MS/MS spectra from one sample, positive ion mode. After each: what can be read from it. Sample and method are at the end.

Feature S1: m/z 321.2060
above 25% of base peak at m/z 321.2066 [C19H29O4+ precursor] 307.0836 303.1595 289.1796 [C18H25O3+ (loss of CH4O)] 159.0803 [C11H11O+] 135.0803 [C9H11O+] 125.0963 [C8H13O+] 121.0646 [C8H9O+] 119.0857 [C9H11+] 107.0858 [C8H11+] 95.0856 [C7H11+] 95.0491 [C6H7O+] 93.0699 [C7H9+] 81.0700 [C6H9+].
-> A weak lead: FA 18:5;O2 methyl ester, C19H28O4, [M+H]+. Elutes at 4.3 min.

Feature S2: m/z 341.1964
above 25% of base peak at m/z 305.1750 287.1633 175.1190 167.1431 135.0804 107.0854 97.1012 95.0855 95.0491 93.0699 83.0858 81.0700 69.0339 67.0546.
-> Losses from the precursor: 2 H2O to 305.1750. Fragments with one fitting formula: 167.1431 C11H19O+, 135.0804 C9H11O+, 107.0854 C8H11+, 97.1012 C7H13+, 95.0855 C7H11+, 95.0491 C6H7O+, 93.0699 C7H9+, 83.0858 C6H11+, 81.0700 C6H9+, 69.0339 C4H5O+, 67.0546 C5H7+. Elutes at 4.3 min.

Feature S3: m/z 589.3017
above 25% of base peak at m/z 465.2258 [C26H31N3O5+•] 464.2180 [C26H30N3O5+] 348.2070 [C22H26N3O+] 346.1913 [C22H24N3O+].
5-25% at m/z 589.3019 [C33H41N4O6+ precursor] 466.2322 447.2143 421.2355 [C25H31N3O3+•] 406.2122 [C24H28N3O3+] 405.2051 392.1968 [C23H26N3O3+] 333.1835 [C21H23N3O+•] 301.1544 [C17H21N2O3+] 299.1389 [C17H19N2O3+].
-> Likely formula C33H40N4O6 ([M+H]+, ion C33H41N4O6+). Elutes at 4.3 min.
Chance of each structure for C33H40N4O6 [M+H]+: 10% CC=C1C(=CC2=NC(=Cc3[nH]c(CC4NC(=O)C(CC)=C4C)c(C)c3CCC(=O)O)C(CCC(=O)O)=C2C)NC(=O)C1C (in silico) | 90% not listed

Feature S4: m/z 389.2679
above 25% of base peak at m/z 389.2694 [C24H37O4+ precursor] 371.2579 [C24H35O3+ (loss of H2O)] 353.2475 [C24H33O2+ (loss of 2 H2O)] 335.2369 [C24H31O+ (loss of 3 H2O)].
5-25% at m/z 317.2265 [C24H29+ (loss of H8O4)] 229.1588 [C16H21O+] 227.1432 [C16H19O+] 211.1477 [C16H19+] 209.1323 [C16H17+] 159.1167 [C12H15+] 145.1009 119.0856 [C9H11+] 107.0856 [C8H11+] 95.0857 [C7H11+].
-> [M+H-2H2O]+ of C24H40O6; probably CC(CCC(=O)O)C1CCC2C3C(O)C(O)C4CC(O)CCC4(C)C3CC(O)C12C or a near isomer. Class: Steroids and steroid derivatives. Elutes at 4.4 min.
Chance of each structure: 11% 3beta,7alpha,12alpha-Trihydroxychol-5-en-24-oic Acid, CC(CCC(=O)O)C1CCC2C3C(O)C=C4CC(O)CCC4(C)C3CC(O)C12C as [M+H-H2O]+ | 5% CC(CCC(=O)O)C1CCC2C3C(O)C(O)C4CC(O)CCC4(C)C3CC(O)C12C as [M+H-2H2O]+ | 4% CC(CCC(=O)O)C1CCC2C3C(=O)C(O)C4CC(O)CCC4(C)C3CCC12C as [M+H-H2O]+ | 80% not listed

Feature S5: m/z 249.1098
above 25% of base peak at m/z 249.1097 [C12H18NaO4+ precursor] 221.0710 135.1168 95.0855 [C7H11+].
5-25% at m/z 193.0757 149.1324 121.1012 121.0648 [C8H9O+] 107.0855 [C8H11+] 107.0491 [C7H7O+] 93.0699 [C7H9+] 81.0700 [C6H9+] 79.0544 [C6H7+] 67.0546 [C5H7+].
-> Likely formula C12H18O4 ([M+Na]+, ion C12H18NaO4+). This ion alone may not settle the call. Elutes at 4.4 min.

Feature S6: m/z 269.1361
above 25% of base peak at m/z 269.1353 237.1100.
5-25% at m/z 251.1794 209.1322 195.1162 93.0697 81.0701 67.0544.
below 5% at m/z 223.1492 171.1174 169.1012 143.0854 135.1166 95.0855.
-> Losses from the precursor: CH4O to 237.1100. Fragments with one fitting formula: 171.1174 C13H15+, 169.1012 C13H13+, 143.0854 C11H11+, 95.0855 C7H11+, 93.0697 C7H9+, 81.0701 C6H9+, 67.0544 C5H7+. Elutes at 4.4 min.

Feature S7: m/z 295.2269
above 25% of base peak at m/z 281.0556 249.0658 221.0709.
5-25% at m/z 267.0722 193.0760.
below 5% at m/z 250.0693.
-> Ion formula C18H31O3+; adduct and structure open. A better scan would help confirm this. Some main peaks are unassigned, so the spectrum may be mixed. Elutes at 4.4 min.

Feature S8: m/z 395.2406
above 25% of base peak at m/z 395.2414 [C20H36NaO6+ precursor].
5-25% at m/z 377.2838 365.2322 363.2137 [C19H32NaO5+ (loss of CH4O)] 145.1012 107.0855 [C8H11+].
below 5% at m/z 159.1170 [C12H15+] 157.1013 [C12H13+] 121.1011 119.0857 [C9H11+] 95.0855 [C7H11+] 95.0491 [C6H7O+] 93.0700 [C7H9+] 81.0700 [C6H9+].
-> Best ion formula, uncertain: C20H36NaO6+. This ion alone may not settle the call. Elutes at 4.5 min.

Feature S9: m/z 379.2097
above 25% of base peak at m/z 379.2089 [C19H32NaO6+ precursor] 333.2357.
5-25% at m/z 306.2239 289.1990 157.1012 [C12H13+] 107.0855 [C8H11+] 95.0854 [C7H11+] 81.0700 [C6H9+].
below 5% at m/z 131.0853 119.0853 [C9H11+] 109.1013 [C8H13+] 105.0698 [C8H9+] 93.0698 [C7H9+] 67.0545 [C5H7+].
-> Best ion formula, uncertain: C19H32NaO6+. This ion alone may not settle the call. Elutes at 4.5 min.

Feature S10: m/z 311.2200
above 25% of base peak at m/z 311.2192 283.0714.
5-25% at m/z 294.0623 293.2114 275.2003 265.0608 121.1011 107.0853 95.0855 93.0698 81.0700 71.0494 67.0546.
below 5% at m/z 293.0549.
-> Fragments with one fitting formula: 107.0853 C8H11+, 95.0855 C7H11+, 93.0698 C7H9+, 81.0700 C6H9+, 71.0494 C4H7O+, 67.0546 C5H7+. Elutes at 4.6 min.

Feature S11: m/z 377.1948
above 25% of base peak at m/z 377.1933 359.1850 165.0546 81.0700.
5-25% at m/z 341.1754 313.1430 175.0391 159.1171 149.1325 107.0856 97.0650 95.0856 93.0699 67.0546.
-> Losses from the precursor: H2O to 359.1850. Fragments with one fitting formula: 159.1171 C12H15+, 149.1325 C11H17+, 107.0856 C8H11+, 97.0650 C6H9O+, 95.0856 C7H11+, 93.0699 C7H9+, 81.0700 C6H9+, 67.0546 C5H7+. Ranked ion formulas (unconfirmed): C20H26N4NaO2+ (score 0.13, explains 92%). Elutes at 4.6 min.

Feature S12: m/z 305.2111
above 25% of base peak at m/z 305.2109 [C19H29O3+ precursor] 287.1646 273.1843 [C18H25O2+ (loss of CH4O)] 147.0803 [C10H11O+] 145.1011 135.0803 [C9H11O+] 131.0855 119.0855 [C9H11+] 107.0854 [C8H11+] 105.0699 [C8H9+] 93.0699 [C7H9+] 81.0700 [C6H9+] 79.0544 [C6H7+] 67.0546 [C5H7+].
-> Ion formula C19H29O3+; adduct and structure open. Elutes at 4.6 min.

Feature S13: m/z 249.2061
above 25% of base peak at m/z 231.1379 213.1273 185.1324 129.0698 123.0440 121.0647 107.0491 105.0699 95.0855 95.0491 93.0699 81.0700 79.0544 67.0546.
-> Best ion formula, uncertain: C13H29O4+. A better scan would help confirm this. Elutes at 4.6 min.

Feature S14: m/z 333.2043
above 25% of base peak at m/z 333.2043 [C18H30NaO4+ precursor] 315.1934 [C18H28NaO3+ (loss of H2O)].
5-25% at m/z 297.1839 287.2008 269.1893 147.0805 [C10H11O+] 119.0856 [C9H11+] 109.1013 [C8H13+] 107.0855 [C8H11+] 95.0855 [C7H11+] 93.0700 [C7H9+] 81.0702 [C6H9+] 69.0702 [C5H9+] 60.0449.
-> Best ion formula, uncertain: C18H30NaO4+. A better scan would help confirm this. Elutes at 4.7 min.

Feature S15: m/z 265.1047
above 25% of base peak at m/z 265.1047 [C12H18NaO5+ precursor].
5-25% at m/z 133.1011 131.0854 123.1168 [C9H15+] 121.1012 119.0856 [C9H11+] 109.1012 [C8H13+] 109.0285 [C6H5O2+] 107.0855 [C8H11+] 95.0855 [C7H11+] 93.0699 [C7H9+] 81.0700 [C6H9+] 79.0543 [C6H7+] 67.0546 [C5H7+].
-> Likely formula C12H18O5 ([M+Na]+, ion C12H18NaO5+). A better scan would help confirm this. Elutes at 4.7 min.

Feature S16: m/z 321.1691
above 25% of base peak at m/z 321.1686 [C18H25O5+ precursor] 289.1800 159.0805 [C11H11O+] 135.0804 [C9H11O+] 125.0961 [C8H13O+] 121.0648 [C8H9O+] 119.0855 [C9H11+] 107.0855 [C8H11+] 97.1012 [C7H13+] 95.0491 [C6H7O+] 93.0699 [C7H9+] 81.0700 [C6H9+] 79.0544 [C6H7+] 67.0546 [C5H7+].
-> Best ion formula, uncertain: C18H25O5+. This ion alone may not settle the call. Elutes at 4.8 min.

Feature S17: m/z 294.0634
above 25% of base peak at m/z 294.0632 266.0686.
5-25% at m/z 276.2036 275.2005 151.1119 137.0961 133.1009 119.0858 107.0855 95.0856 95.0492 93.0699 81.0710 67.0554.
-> Losses from the precursor: CO to 266.0686. Fragments with one fitting formula: 137.0961 C9H13O+, 119.0858 C9H11+, 107.0855 C8H11+, 95.0856 C7H11+, 95.0492 C6H7O+, 93.0699 C7H9+. Elutes at 4.8 min.

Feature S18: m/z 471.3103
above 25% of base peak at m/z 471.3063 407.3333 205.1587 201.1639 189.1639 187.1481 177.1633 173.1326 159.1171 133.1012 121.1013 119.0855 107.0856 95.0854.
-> Ranked ion formulas (unconfirmed): C29H43O5+ (score 0.86, explains 90%). Assuming C29H43O5+: assigned ions: 205.1587 C14H21O+, 201.1639 C15H21+, 189.1639 C14H21+, 187.1481 C14H19+, 177.1633 C13H21+, 173.1326 C13H17+, 159.1171 C12H15+, 119.0855 C9H11+, 107.0856 C8H11+, 95.0854 C7H11+. Elutes at 4.8 min.

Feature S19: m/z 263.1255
above 25% of base peak at m/z 263.1255 [C13H20NaO4+ precursor].
5-25% at m/z 135.1168 133.1012 121.1012 121.0648 [C8H9O+] 119.0855 [C9H11+] 107.0855 [C8H11+] 107.0491 [C7H7O+] 95.0855 [C7H11+] 93.0699 [C7H9+] 91.0542 [C7H7+] 81.0700 [C6H9+] 79.0544 [C6H7+] 67.0546 [C5H7+].
-> Likely formula C13H20O4 ([M+Na]+, ion C13H20NaO4+). A better scan would help confirm this. Elutes at 4.9 min.

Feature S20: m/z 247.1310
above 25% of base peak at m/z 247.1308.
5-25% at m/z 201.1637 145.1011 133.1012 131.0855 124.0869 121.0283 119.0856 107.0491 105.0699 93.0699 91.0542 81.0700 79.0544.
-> Fragments with one fitting formula: 124.0869 C6H10N3+, 119.0856 C9H11+, 107.0491 C7H7O+, 105.0699 C8H9+, 93.0699 C7H9+, 91.0542 C7H7+, 81.0700 C6H9+, 79.0544 C6H7+. Possible markers: 91.0542 (benzyl or tropylium). Elutes at 4.9 min.

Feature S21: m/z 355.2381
above 25% of base peak at m/z 245.1535 [C16H21O2+] 213.1636 [C16H21+] 199.1480 [C15H19+] 185.1324 [C14H17+] 159.1168 [C12H15+] 147.1167 145.1011 133.1011 119.0855 [C9H11+] 107.0855 [C8H11+] 105.0698 [C8H9+] 95.0855 [C7H11+] 93.0699 [C7H9+] 81.0700 [C6H9+].
-> Best ion formula, uncertain: C22H31N2O2+. A better scan would help confirm this. Elutes at 4.9 min.

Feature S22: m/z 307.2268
above 25% of base peak at m/z 289.1798 275.2004 [C18H27O2+ (loss of CH4O)] 131.0854 121.0648 [C8H9O+] 119.0855 [C9H11+] 107.0855 [C8H11+] 105.0699 [C8H9+] 95.0855 [C7H11+] 93.0699 [C7H9+] 91.0542 [C7H7+] 83.0492 [C5H7O+] 81.0700 [C6H9+] 79.0544 [C6H7+] 67.0546 [C5H7+].
-> Ion formula C19H31O3+; adduct and structure open. Elutes at 4.9 min.
Chance of each structure for C19H30O3 [M+H]+: 10% CCC=CCC1C(=O)C=CC1CCCCCCCC(=O)OC | 90% not listed

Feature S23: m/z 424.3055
above 25% of base peak at m/z 371.2581 [C24H35O3+ (loss of 2 H2O + NH3)] 353.2475 [C24H33O2+ (loss of H9NO3)].
5-25% at m/z 335.2364 [C24H31O+ (loss of H11NO4)].
below 5% at m/z 424.3099 [C24H42NO5+ precursor].
-> Tentatively 3-Dehydrocholic acid, CC(CCC(=O)O)C1CCC2C3C(O)CC4CC(=O)CCC4(C)C3CC(O)C12C (C24H38O5, [M+NH4]+). Class: Steroids and steroid derivatives. Elutes at 4.9 min.
Chance of each structure for C24H38O5 [M+NH4]+: 53% 3-Dehydrocholic acid, CC(CCC(=O)O)C1CCC2C3C(O)CC4CC(=O)CCC4(C)C3CC(O)C12C | 6% 6alpha,7alpha-Dihydroxy-3-oxo-5beta-cholan-24-oic Acid, CC(CCC(=O)O)C1CCC2C3C(O)C(O)C4CC(=O)CCC4(C)C3CCC12C | 5% 6beta,12alpha-Dihydroxy-3-oxo-5beta-cholan-24-oic Acid, CC(CCC(=O)O)C1CCC2C3CC(O)C4CC(=O)CCC4(C)C3CC(O)C12C | 5% CC(CCC(=O)O)C1CCC2C3CCC4CC(O)CC(=O)C4(C)C3CC(O)C12C | 31% not listed

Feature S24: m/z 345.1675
above 25% of base peak at m/z 345.1674 [C18H26NaO5+ precursor].
5-25% at m/z 327.1573 [C18H24NaO4+ (loss of H2O)] 315.0492.
below 5% at m/z 330.0732 327.1937 171.1167 [C13H15+] 159.1169 [C12H15+] 121.1009 119.0855 [C9H11+] 105.0704 [C8H9+] 95.0855 [C7H11+] 93.0698 [C7H9+] 81.0702 [C6H9+] 74.0603.
-> Likely formula C18H26O5 ([M+Na]+, ion C18H26NaO5+). Elutes at 5.0 min.

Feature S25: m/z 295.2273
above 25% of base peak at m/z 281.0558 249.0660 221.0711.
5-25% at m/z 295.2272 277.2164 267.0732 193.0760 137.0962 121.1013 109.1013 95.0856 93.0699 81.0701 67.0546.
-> Ion formula C18H31O3+; adduct and structure open. Some main peaks are unassigned, so the spectrum may be mixed. Elutes at 5.0 min.

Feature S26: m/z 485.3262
above 25% of base peak at m/z 432.3191 414.3088 191.1794 [C14H23+].
5-25% at m/z 159.1170 [C12H15+] 147.1169 145.1007 135.1169 133.1013 121.1014 109.1013 [C8H13+] 107.0855 [C8H11+] 95.0856 [C7H11+] 93.0699 [C7H9+] 81.0701 [C6H9+].
-> Ion formula C30H45O5+; adduct and structure open. A better scan would help confirm this. Elutes at 5.0 min.

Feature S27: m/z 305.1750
above 25% of base peak at m/z 305.1745 [C18H25O4+ precursor] 287.1644 [C18H23O3+ (loss of H2O)] 273.1849 161.0962 [C11H13O+] 135.0804 [C9H11O+] 131.0856 119.0856 [C9H11+] 109.0649 [C7H9O+] 107.0855 [C8H11+] 105.0700 [C8H9+] 93.0700 [C7H9+] 83.0493 [C5H7O+] 81.0701 [C6H9+] 57.0340 [C3H5O+].
-> Ion formula C18H25O4+; adduct and structure open. Elutes at 5.1 min.

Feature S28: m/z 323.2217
above 25% of base peak at m/z 305.1759 291.1955 [C18H27O3+ (loss of CH4O)] 287.1642 273.1848 [C18H25O2+ (loss of CH6O2)] 125.0961 [C8H13O+] 109.0648 [C7H9O+] 107.0856 [C8H11+] 97.1013 [C7H13+] 95.0856 [C7H11+] 93.0699 [C7H9+] 81.0701 [C6H9+] 79.0545 [C6H7+] 67.0546 [C5H7+] 57.0340 [C3H5O+].
-> Ion formula C19H31O4+; adduct and structure open. Elutes at 5.1 min.

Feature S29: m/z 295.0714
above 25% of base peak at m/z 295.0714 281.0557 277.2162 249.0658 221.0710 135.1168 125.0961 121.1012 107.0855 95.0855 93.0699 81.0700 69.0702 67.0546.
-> Losses from the precursor: CH2O2 to 249.0658, C2H2O3 to 221.0710. Fragments with one fitting formula: 125.0961 C8H13O+, 107.0855 C8H11+, 95.0855 C7H11+, 93.0699 C7H9+, 81.0700 C6H9+, 69.0702 C5H9+, 67.0546 C5H7+. Elutes at 5.1 min.

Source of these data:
Source given for the study: environmental samples
Instrument: Q Exactive
Run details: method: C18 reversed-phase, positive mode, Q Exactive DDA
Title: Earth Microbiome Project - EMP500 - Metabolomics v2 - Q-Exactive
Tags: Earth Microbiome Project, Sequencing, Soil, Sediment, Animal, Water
